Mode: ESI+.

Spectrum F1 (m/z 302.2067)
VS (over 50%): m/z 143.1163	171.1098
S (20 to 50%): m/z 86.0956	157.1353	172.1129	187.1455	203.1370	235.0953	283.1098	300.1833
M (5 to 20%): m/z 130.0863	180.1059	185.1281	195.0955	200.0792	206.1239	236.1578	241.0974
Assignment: Ion formula C14H28N3O4+; adduct and structure open. A better scan would help confirm this. Much of the strong signal is not assigned to this ion. Elutes at 2.3 min.

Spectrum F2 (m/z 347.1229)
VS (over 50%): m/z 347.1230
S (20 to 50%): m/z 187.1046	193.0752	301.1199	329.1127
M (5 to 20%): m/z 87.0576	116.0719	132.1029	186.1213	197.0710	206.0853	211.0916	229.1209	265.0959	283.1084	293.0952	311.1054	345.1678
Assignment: Neutral losses: H2O to 329.1127. Tentative composition C17H19N2O6+. A better scan would help confirm this. Elutes at 2.3 min.

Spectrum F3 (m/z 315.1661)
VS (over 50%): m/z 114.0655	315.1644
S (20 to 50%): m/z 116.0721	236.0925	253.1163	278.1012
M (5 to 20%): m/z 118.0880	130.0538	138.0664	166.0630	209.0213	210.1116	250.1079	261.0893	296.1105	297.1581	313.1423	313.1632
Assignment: Fragments with one fitting formula: 114.0655 C4H8N3O+. Elutes at 2.3 min.

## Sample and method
Species: Mus musculus
MS platform: maXis
Preparation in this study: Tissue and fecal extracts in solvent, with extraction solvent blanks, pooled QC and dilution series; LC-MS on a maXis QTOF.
Project: CalTech murine model autism study
